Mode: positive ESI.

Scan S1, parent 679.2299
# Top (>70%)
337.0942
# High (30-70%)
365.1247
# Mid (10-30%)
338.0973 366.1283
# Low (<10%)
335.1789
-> Tentative formulas, best first: C32H39O16+ (score 0.31, explains 90%). Retention 395 s.

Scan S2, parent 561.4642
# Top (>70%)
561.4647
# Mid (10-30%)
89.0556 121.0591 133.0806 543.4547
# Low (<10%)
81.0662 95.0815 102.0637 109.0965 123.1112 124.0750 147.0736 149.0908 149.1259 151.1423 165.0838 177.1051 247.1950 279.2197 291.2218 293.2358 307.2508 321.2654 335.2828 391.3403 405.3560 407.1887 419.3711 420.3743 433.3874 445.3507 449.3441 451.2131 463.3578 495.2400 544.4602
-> Mass differences fit H2O to 543.4547. Small ions: 149.0908 C5H13N2O3+. Retention 411 s.

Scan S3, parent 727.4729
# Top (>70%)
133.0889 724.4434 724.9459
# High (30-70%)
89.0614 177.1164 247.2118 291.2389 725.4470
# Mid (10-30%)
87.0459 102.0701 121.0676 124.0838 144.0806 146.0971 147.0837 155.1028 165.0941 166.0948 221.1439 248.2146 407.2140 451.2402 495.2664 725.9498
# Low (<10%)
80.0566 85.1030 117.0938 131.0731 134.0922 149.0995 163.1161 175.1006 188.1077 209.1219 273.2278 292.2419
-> Small ions: 146.0971 C10H12N+, 89.0614 C4H9O2+, 87.0459 C4H7O2+, 85.1030 C6H13+. Often a marker: 89.0614 (polyethylene glycol unit); isomers are possible. Retention 417 s.

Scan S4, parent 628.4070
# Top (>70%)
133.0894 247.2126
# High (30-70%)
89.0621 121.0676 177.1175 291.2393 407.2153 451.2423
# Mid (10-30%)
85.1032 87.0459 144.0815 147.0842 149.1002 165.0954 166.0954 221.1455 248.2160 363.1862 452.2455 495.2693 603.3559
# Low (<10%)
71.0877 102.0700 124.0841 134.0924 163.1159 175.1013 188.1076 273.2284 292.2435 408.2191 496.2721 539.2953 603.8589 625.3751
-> Small ions: 144.0815 C10H10N+, 87.0459 C4H7O2+. Retention 420 s.

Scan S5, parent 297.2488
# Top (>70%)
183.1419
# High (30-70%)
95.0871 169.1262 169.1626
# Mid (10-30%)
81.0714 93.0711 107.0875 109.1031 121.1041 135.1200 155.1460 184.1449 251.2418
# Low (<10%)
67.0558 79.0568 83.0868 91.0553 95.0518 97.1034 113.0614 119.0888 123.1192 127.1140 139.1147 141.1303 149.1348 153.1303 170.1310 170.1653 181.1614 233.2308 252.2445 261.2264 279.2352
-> Mass differences fit CH2O2 to 251.2418. Small ions: 95.0871 C7H11+, 93.0711 C7H9+, 83.0868 C6H11+, 81.0714 C6H9+, 67.0558 C5H7+. Retention 423 s.

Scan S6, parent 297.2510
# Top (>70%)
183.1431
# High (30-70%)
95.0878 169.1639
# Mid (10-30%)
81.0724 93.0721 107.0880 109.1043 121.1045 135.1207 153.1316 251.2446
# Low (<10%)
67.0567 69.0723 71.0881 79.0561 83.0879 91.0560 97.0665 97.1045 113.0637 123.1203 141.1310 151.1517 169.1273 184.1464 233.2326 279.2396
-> Mass differences fit CH2O2 to 251.2446. Small ions: 79.0561 C6H7+. Retention 425 s.

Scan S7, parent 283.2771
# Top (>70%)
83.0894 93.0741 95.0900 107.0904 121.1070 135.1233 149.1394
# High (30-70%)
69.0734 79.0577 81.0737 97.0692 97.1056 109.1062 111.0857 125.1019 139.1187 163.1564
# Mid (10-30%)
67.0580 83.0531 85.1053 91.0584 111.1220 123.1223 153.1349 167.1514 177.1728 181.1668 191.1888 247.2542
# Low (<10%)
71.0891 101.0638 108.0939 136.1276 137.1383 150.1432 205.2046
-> Mass differences fit 2 H2O to 247.2542. Retention 430 s.

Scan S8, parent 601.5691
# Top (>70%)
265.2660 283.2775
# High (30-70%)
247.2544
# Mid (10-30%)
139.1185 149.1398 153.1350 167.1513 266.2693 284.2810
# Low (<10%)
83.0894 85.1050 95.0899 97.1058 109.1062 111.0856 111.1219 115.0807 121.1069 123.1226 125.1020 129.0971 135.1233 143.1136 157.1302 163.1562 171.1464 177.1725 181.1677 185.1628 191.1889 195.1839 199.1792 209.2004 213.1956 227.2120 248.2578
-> Small ions: 163.1562 C6H19N4O+, 149.1398 C5H17N4O+. Retention 430 s.

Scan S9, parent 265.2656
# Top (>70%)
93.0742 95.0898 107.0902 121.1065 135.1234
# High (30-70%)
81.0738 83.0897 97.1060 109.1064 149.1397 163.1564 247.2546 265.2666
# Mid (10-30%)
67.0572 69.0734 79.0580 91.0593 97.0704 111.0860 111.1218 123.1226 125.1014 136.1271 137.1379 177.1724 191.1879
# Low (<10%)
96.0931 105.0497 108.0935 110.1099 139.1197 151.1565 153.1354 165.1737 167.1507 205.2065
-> Tentative composition C17H33N2+. Some main peaks are unassigned, so the spectrum may be mixed. Retention 430 s.

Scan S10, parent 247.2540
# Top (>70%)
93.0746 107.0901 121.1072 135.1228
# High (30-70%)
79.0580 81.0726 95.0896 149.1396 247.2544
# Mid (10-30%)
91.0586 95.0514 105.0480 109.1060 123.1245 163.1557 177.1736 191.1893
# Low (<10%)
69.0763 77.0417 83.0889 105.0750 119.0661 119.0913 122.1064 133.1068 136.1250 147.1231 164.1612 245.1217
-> Mass differences fit C4H8 to 191.1893. Retention 432 s.

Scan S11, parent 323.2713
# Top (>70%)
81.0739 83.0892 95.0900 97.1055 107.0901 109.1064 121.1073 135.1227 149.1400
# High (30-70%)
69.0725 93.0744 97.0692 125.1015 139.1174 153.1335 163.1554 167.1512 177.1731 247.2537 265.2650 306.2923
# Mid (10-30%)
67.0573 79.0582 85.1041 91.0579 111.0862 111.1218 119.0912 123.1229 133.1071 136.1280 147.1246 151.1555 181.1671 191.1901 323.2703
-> No annotation. Retention 432 s.

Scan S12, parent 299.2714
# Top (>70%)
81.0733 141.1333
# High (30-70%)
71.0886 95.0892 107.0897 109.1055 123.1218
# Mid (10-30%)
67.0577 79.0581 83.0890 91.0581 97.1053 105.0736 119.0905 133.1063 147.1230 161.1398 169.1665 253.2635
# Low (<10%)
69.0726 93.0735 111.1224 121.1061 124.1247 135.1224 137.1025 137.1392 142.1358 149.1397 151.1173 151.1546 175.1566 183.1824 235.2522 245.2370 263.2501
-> Mass differences fit CH2O2 to 253.2635. Retention 443 s.

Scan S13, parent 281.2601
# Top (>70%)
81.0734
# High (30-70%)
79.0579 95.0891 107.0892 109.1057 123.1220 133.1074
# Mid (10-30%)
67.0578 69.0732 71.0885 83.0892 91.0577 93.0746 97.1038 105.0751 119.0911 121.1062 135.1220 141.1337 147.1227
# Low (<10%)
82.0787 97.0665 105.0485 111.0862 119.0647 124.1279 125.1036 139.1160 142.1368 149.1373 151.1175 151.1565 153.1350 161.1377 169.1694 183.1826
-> Small ions: 169.1694 C10H21N2+, 97.0665 C6H9O+. Retention 443 s.

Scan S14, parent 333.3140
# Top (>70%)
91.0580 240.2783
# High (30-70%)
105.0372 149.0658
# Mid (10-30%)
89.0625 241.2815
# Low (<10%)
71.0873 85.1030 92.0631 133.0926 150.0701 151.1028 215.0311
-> Small ions: 85.1030 C6H13+, 71.0873 C5H11+. Retention 447 s.

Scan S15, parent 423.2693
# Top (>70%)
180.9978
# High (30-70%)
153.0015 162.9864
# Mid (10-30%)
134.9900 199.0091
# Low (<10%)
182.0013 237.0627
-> Tentative formulas, best first: C23H39N2O3S+ (score 0.14, explains 87%). Retention 449 s.

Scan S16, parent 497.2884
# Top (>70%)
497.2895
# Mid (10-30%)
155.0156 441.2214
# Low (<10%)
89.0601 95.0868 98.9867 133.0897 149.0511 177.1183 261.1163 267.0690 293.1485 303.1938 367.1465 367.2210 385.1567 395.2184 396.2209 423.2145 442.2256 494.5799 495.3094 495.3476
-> Mass differences fit C4H8 to 441.2214. Small ions: 95.0868 C7H11+, 89.0601 C4H9O2+. Often a marker: 89.0601 (polyethylene glycol unit); isomers are possible. Retention 464 s.

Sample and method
Species: Homo sapiens
Instrument: maXis
Preparation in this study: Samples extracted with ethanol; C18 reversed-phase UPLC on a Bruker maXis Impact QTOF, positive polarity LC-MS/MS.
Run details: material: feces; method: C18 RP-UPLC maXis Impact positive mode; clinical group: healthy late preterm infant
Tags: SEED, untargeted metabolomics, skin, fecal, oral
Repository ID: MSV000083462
